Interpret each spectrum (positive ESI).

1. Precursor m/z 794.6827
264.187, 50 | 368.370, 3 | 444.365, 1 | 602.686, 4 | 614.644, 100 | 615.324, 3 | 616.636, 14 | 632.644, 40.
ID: Ion formula probably C48H92NO7+. Estimated probability 0.59. Eluted at 63.3 min.
Peaks:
- 616.636: C42H82NO+
- 264.187: C20H24+•

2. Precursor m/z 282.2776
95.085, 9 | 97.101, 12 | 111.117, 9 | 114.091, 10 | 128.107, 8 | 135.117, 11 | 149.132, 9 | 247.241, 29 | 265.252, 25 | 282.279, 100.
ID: A weak lead: FA 18:1 amide, C18H35NO, [M+H]+. Estimated probability 0.53. Eluted at 63.4 min.
Peaks:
- 282.279: C18H36NO+ precursor
- 265.252: C18H33O+ (loss of NH3)
- 247.241: C18H31+ (loss of H2O + NH3)
- 149.132: C11H17+
- 135.117: C10H15+
- 128.107: C7H14NO+
- 114.091: C6H12NO+
- 111.117: C8H15+
- 97.101: C7H13+
- 95.085: C7H11+

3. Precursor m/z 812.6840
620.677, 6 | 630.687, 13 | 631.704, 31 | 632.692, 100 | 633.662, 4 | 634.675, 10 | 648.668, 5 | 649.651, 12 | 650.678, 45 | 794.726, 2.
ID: Ion formula probably C48H92NO8+. The selected precursor is its M+2 isotope peak. Eluted at 63.1 min.

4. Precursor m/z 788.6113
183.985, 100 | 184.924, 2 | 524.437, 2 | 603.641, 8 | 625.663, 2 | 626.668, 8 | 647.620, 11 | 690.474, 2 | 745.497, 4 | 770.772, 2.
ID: Ion formula probably C44H87NO8P+. A better scan would help confirm this. Much of the strong signal is not assigned to this ion. Eluted at 62.1 min.

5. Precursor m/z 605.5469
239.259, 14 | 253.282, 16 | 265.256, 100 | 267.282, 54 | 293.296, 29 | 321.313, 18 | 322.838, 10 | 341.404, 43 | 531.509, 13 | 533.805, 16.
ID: Ion formula probably C39H73O4+. Eluted at 63.5 min.

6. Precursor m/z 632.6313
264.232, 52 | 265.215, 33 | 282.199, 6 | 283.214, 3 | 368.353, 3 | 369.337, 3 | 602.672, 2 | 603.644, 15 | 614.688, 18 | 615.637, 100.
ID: Ion formula probably C42H82NO2+. A better scan would help confirm this. Eluted at 63.4 min.

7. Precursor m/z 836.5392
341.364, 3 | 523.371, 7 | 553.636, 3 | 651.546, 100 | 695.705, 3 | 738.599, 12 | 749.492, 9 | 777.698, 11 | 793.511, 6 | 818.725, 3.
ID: Ion formula probably C46H79NO10P+. Likely class: Glycerophospholipids. A better scan would help confirm this. Estimated probability 0.84. Eluted at 62.3 min.
Peaks:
- 651.546: C40H76O4P+

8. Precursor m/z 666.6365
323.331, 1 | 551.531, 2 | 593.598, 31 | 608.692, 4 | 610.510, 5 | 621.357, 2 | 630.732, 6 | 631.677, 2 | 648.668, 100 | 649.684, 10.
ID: Ion formula probably C42H84NO4+. Much of the strong signal is not assigned to this ion. Eluted at 62.8 min.

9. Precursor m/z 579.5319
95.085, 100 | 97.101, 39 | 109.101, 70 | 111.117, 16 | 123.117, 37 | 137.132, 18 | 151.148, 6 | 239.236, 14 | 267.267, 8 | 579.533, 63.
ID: Ion formula probably C37H71O4+. Eluted at 63.3 min.
Peaks:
- 579.533: C37H71O4+ precursor
- 267.267: C18H35O+
- 239.236: C16H31O+
- 151.148: C11H19+
- 137.132: C10H17+
- 123.117: C9H15+
- 111.117: C8H15+
- 109.101: C8H13+
- 97.101: C7H13+
- 95.085: C7H11+

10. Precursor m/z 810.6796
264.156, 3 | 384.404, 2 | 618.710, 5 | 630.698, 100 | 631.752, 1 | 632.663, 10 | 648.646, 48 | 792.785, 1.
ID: Ion formula probably C48H92NO8+. A better scan would help confirm this. Eluted at 63.3 min.

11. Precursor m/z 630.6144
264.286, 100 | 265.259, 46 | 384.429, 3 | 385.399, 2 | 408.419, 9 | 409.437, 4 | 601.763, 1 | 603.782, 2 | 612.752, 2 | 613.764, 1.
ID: Ion formula probably C42H80NO2+. A better scan would help confirm this. Much of the strong signal is not assigned to this ion. Eluted at 62.9 min.

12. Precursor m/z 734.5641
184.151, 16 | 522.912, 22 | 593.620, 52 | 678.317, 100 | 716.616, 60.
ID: Ion formula probably C40H81NO8P+. A better scan would help confirm this. Eluted at 62.9 min.

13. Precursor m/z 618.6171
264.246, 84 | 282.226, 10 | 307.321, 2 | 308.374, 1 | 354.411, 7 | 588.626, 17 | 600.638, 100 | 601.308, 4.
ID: Likely inorganic or metal-containing ion. Estimated probability 0.80. Eluted at 62.4 min.

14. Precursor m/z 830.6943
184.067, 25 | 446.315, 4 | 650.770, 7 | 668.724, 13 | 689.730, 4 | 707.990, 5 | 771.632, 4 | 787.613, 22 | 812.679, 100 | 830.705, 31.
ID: Ion formula probably C48H97NO7P+. Eluted at 62.7 min.

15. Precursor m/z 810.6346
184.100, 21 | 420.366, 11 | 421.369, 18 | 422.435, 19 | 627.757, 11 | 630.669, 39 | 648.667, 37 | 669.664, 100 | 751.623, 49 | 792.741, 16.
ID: Ion formula probably C47H89NO7P+. A better scan would help confirm this. Eluted at 62.3 min.

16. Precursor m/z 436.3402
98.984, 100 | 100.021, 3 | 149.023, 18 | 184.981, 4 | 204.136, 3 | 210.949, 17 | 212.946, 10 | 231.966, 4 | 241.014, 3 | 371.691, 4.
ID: Ion formula probably C26H46NO4+. Much of the strong signal is not assigned to this ion. Eluted at 63.0 min.

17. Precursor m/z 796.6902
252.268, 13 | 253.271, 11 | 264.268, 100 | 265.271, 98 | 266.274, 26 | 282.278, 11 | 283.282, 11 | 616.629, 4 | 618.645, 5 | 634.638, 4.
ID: Ion formula probably C48H92NO7+. The selected precursor is its M+2 isotope peak. Eluted at 63.4 min.

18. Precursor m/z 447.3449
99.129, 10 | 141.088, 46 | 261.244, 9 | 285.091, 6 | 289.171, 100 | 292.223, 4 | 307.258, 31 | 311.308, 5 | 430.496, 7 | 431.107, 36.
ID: Ion formula probably C28H47O4+. A better scan would help confirm this. Much of the strong signal is not assigned to this ion. Eluted at 63.1 min.

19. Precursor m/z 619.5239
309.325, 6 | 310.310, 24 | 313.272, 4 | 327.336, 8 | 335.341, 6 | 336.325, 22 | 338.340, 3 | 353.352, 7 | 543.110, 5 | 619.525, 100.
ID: Ion formula probably C37H72NaO5+. This ion alone may not settle the call. Eluted at 63.4 min.

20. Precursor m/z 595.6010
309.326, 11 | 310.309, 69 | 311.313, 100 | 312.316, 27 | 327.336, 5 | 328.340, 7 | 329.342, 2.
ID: Ion formula probably C38H77N2O2+. The selected precursor is its M+2 isotope peak. Eluted at 62.8 min.

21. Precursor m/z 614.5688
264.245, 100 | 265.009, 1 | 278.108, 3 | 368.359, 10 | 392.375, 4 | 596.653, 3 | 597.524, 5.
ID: Ion formula probably C37H76NO5+. Eluted at 63.2 min.

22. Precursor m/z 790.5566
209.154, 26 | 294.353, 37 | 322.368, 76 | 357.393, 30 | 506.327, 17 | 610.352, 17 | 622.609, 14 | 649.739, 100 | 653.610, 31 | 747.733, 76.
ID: Ion formula probably C42H81NO10P+. A better scan would help confirm this. Eluted at 62.4 min.

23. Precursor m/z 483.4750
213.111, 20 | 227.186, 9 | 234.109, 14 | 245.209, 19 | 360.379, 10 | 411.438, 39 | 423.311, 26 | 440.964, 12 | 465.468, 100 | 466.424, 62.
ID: Ion formula C31H63O3+; adduct and structure open. A better scan would help confirm this. Eluted at 62.6 min.

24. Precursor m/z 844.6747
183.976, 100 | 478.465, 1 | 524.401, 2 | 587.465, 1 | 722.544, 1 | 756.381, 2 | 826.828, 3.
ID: Ion formula probably C48H95NO8P+. A better scan would help confirm this. Estimated probability 0.79. Eluted at 62.4 min.

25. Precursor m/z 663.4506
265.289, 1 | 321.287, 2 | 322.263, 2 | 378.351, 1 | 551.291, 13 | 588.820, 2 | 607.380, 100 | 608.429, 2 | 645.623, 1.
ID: Ion formula probably C42H64O4P+. Much of the strong signal is not assigned to this ion. Eluted at 63.1 min.

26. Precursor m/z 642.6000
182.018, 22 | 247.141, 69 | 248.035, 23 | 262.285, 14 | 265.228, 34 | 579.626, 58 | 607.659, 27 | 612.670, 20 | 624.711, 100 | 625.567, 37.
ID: Ion formula probably C39H80NO5+. Eluted at 63.4 min.

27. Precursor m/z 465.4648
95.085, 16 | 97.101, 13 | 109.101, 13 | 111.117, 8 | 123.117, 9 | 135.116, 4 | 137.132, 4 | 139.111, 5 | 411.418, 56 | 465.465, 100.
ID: Ion formula probably C31H61O2+. This ion alone may not settle the call. Estimated probability 0.51. Eluted at 62.5 min.
Peaks:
- 465.465: C31H61O2+ precursor
- 411.418: C27H55O2+ (loss of C4H6)
- 139.111: C9H15O+
- 137.132: C10H17+
- 135.116: C10H15+
- 123.117: C9H15+
- 111.117: C8H15+
- 109.101: C8H13+
- 97.101: C7H13+
- 95.085: C7H11+

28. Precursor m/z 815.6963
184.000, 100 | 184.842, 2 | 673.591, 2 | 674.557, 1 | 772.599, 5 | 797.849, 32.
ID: A weak lead: SM 42:1;O2, C47H95N2O6P, [M+H]+. Estimated probability 0.65. Eluted at 62.6 min.
Peaks:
- 184.000: C3H7NO6P+

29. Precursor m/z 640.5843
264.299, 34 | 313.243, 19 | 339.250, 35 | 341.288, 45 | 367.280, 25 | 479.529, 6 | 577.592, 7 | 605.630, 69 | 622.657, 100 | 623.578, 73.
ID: Ion formula probably C39H78NO5+. A better scan would help confirm this. Much of the strong signal is not assigned to this ion. Eluted at 63.4 min.

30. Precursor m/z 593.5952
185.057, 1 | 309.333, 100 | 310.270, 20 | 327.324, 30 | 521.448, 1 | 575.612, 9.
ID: Ion formula C38H77N2O2+; adduct and structure open. A better scan would help confirm this. Much of the strong signal is not assigned to this ion. Eluted at 62.7 min.

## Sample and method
Sample origin: Mus musculus
Mass spectrometer: LTQ Orbitrap Velos
Study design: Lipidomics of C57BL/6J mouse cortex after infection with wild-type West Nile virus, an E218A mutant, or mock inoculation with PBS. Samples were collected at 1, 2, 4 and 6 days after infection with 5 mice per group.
Material: brain cortex
Time: 6 days
Method: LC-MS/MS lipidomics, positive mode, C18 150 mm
Treatment: mock (PBS)
Extract: MPLEx chloroform/methanol, lipid phase
Strain: C57BL/6J
Project: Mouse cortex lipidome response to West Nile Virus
